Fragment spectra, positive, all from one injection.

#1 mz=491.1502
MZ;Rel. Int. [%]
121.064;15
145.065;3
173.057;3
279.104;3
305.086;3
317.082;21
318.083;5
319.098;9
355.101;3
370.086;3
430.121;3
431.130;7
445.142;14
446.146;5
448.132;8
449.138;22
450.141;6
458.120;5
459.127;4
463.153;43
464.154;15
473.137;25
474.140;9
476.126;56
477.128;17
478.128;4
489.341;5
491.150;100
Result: Likely formula C31H22O6 ([M+H]+, ion C31H23O6+). (p = 0.82). It comes off at 4.3 min.
Annotated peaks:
- 121.064: C8H9O+
- 145.065: C10H9O+
- 279.104: C18H15O3+
- 317.082: C20H13O4+
- 319.098: C20H15O4+
- 431.130: C29H19O4+ (C2H4O2 lost)
- 445.142: C30H21O4+ (CH2O2 lost)
- 449.138: C29H21O5+ (C2H2O lost)
- 459.127: C30H19O5+ (CH4O lost)
- 463.153: C30H23O5+ (CO lost)
- 473.137: C31H21O5+ (H2O lost)
- 491.150: C31H23O6+ precursor

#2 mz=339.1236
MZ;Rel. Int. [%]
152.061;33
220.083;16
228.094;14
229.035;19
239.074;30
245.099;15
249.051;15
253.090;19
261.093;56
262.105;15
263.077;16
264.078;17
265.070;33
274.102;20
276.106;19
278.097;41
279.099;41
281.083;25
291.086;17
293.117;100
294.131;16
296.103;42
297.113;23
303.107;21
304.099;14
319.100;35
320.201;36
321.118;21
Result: Likely formula C20H18O5 ([M+H]+, ion C20H19O5+). It comes off at 4.4 min.

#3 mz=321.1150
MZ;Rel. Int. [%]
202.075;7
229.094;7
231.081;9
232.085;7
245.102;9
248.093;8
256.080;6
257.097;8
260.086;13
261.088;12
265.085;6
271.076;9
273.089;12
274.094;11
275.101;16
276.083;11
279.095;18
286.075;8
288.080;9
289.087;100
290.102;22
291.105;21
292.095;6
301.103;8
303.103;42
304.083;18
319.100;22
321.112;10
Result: Likely formula C20H16O4 ([M+H]+, ion C20H17O4+). (p = 0.72). It comes off at 4.4 min.
Annotated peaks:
- 231.081: C17H11O+ (C3H6O3 lost)
- 257.097: C19H13O+ (CH2O2 + H2O lost)
- 265.085: C17H13O3+ (C3H4O lost)
- 271.076: C19H11O2+ (CH6O2 lost)
- 273.089: C19H13O2+ (CH4O2 lost)
- 289.087: C19H13O3+ (CH4O lost)
- 303.103: C20H15O3+ (H2O lost)
- 321.112: C20H17O4+ precursor

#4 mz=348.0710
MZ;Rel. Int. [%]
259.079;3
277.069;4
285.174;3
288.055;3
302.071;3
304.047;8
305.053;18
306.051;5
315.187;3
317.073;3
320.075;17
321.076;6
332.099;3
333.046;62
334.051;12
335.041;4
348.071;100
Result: Precursor loses CO to 320.075. No confident formula. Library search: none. It comes off at 4.7 min.

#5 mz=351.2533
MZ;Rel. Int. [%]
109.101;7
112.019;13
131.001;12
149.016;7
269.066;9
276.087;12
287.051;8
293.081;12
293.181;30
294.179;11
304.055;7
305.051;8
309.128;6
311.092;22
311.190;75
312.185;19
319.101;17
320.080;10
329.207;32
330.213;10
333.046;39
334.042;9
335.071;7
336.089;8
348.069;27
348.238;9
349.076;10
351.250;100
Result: Composition C19H36NaO4+; not identified further. Another ion of the same compound would help confirm this. Much of the strong signal is not assigned to this ion. It comes off at 4.8 min.

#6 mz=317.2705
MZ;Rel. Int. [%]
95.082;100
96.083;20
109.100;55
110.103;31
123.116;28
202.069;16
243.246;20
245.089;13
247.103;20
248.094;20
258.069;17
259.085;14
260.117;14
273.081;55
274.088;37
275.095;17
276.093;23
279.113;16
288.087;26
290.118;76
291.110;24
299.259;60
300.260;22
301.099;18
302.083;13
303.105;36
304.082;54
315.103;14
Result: Best ion formula, uncertain: C18H37O4+. Much of the strong signal is not assigned to this ion. It comes off at 4.9 min.

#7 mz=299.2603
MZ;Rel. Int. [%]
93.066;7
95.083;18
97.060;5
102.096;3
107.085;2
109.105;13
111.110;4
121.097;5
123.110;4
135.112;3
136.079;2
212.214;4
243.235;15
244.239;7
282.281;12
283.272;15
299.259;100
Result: Best ion formula, uncertain: C18H35O3+. A better scan would help confirm this. It comes off at 4.9 min.

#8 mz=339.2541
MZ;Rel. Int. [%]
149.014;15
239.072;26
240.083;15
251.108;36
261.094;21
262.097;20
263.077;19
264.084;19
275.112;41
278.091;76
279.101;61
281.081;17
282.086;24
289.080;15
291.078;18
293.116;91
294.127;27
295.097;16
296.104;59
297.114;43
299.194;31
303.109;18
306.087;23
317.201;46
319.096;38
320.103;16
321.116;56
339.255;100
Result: Composition C18H36NaO4+; not identified further. Another ion of the same compound would help confirm this. Much of the strong signal is not assigned to this ion. It comes off at 5.0 min.

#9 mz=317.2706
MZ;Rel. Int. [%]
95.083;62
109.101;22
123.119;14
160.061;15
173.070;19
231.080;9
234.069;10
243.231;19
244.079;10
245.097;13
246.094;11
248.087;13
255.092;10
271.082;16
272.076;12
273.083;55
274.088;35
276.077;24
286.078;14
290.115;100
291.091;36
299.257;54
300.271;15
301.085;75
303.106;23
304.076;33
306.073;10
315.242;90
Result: Best ion formula, uncertain: C18H37O4+. Much of the strong signal is not assigned to this ion. It comes off at 5.0 min.

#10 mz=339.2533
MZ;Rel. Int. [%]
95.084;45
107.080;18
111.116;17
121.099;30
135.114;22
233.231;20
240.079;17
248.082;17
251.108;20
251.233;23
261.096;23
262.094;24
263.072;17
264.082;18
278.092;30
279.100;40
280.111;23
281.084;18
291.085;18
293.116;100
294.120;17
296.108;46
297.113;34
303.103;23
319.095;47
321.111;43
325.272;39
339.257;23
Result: Composition C18H36NaO4+; not identified further. Another ion of the same compound would help confirm this. Much of the strong signal is not assigned to this ion. It comes off at 5.0 min.

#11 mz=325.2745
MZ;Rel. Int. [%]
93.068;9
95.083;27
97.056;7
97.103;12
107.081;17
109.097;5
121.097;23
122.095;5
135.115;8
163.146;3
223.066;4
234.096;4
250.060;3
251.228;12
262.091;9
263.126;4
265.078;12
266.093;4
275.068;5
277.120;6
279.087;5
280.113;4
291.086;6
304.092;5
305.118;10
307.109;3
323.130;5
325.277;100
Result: Best ion formula, uncertain: C20H37O3+. A better scan would help confirm this. Much of the strong signal is not assigned to this ion. It comes off at 5.0 min.

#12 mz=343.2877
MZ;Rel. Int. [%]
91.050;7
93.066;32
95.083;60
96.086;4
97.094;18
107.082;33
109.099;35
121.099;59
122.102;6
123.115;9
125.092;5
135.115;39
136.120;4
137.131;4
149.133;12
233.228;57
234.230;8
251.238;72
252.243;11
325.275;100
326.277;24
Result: Likely formula C20H38O4 ([M+H]+, ion C20H39O4+). Class: Glycerolipids. (p = 0.85). It comes off at 5.1 min.
Annotated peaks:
- 121.099: C9H13+
- 123.115: C9H15+
- 135.115: C10H15+
- 137.131: C10H17+
- 149.133: C11H17+
- 233.228: C17H29+
- 251.238: C17H31O+ (C3H8O3 lost)
- 325.275: C20H37O3+ (H2O lost)

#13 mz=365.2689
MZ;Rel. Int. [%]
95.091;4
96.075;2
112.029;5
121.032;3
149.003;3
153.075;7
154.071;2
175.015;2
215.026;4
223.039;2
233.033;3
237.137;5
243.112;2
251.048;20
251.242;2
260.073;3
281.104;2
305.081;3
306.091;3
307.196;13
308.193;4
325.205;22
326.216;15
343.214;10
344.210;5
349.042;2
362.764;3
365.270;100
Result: Best ion formula, uncertain: C20H38NaO4+. Another ion of the same compound would help confirm this. It comes off at 5.1 min.

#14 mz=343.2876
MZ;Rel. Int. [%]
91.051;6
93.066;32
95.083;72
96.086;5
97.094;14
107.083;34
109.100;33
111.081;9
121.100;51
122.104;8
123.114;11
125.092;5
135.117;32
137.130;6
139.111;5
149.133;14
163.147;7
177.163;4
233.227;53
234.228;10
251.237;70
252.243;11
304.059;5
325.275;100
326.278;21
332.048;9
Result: Likely formula C20H38O4 ([M+H]+, ion C20H39O4+). Class: Glycerolipids. (p = 0.85). It comes off at 5.1 min.
Annotated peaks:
- 109.100: C8H13+
- 111.081: C7H11O+
- 121.100: C9H13+
- 135.117: C10H15+
- 139.111: C9H15O+
- 149.133: C11H17+
- 163.147: C12H19+
- 177.163: C13H21+
- 233.227: C17H29+
- 251.237: C17H31O+ (C3H8O3 lost)
- 325.275: C20H37O3+ (H2O lost)

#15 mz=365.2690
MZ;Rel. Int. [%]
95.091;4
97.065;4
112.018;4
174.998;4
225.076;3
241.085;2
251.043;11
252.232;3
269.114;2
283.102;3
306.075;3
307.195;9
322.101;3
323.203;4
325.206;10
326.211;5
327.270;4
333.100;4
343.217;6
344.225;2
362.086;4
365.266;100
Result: Best ion formula, uncertain: C20H38NaO4+. Another ion of the same compound would help confirm this. It comes off at 5.1 min.

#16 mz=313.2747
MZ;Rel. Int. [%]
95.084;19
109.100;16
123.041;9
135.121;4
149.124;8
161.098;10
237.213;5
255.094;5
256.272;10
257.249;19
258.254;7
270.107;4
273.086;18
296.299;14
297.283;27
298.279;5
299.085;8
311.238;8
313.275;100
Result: Best ion formula, uncertain: C19H37O3+. This spectrum alone may not be enough to confirm it. It comes off at 5.2 min.

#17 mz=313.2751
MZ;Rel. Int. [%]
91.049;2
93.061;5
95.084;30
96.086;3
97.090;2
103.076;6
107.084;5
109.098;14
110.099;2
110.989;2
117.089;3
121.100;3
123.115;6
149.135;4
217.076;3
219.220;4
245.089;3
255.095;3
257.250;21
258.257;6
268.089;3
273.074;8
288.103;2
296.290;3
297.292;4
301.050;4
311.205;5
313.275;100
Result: Best ion formula, uncertain: C19H37O3+. It comes off at 5.2 min.

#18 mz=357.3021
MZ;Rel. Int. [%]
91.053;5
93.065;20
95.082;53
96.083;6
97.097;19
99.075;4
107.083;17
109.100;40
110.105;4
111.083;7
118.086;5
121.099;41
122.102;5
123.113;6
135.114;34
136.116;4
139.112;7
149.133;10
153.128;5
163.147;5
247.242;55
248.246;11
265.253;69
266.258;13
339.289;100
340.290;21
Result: Likely formula C21H40O4 ([M+H]+, ion C21H41O4+). A better scan would help confirm this. (p = 0.76). It comes off at 5.3 min.
Annotated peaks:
- 91.053: C7H7+
- 109.100: C8H13+
- 139.112: C9H15O+
- 149.133: C11H17+
- 153.128: C10H17O+
- 163.147: C12H19+
- 247.242: C18H31+
- 265.253: C18H33O+ (C3H8O3 lost)
- 339.289: C21H39O3+ (H2O lost)

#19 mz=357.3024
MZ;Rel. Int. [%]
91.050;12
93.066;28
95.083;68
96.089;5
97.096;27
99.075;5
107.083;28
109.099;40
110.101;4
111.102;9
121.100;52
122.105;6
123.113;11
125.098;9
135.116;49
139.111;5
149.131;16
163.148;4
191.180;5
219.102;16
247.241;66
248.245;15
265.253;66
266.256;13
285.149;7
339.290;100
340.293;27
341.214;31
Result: Likely formula C21H40O4 ([M+H]+, ion C21H41O4+). Class: Glycerolipids. (p = 0.81). It comes off at 5.4 min.
Annotated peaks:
- 109.099: C8H13+
- 121.100: C9H13+
- 125.098: C8H13O+
- 135.116: C10H15+
- 139.111: C9H15O+
- 149.131: C11H17+
- 163.148: C12H19+
- 191.180: C14H23+
- 247.241: C18H31+
- 265.253: C18H33O+ (C3H8O3 lost)
- 339.290: C21H39O3+ (H2O lost)

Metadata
Source: Streptomyces sp. QL37
MS platform: microTOF LC
Preparation in this study: Culture extracts diluted 1:10 and analysed by microTOF LC-MS; media controls diluted 1:10 or 1:100.
Medium: R5 medium
Genotype: knockout of lugS
Project: Streptomyces species QL37 standards
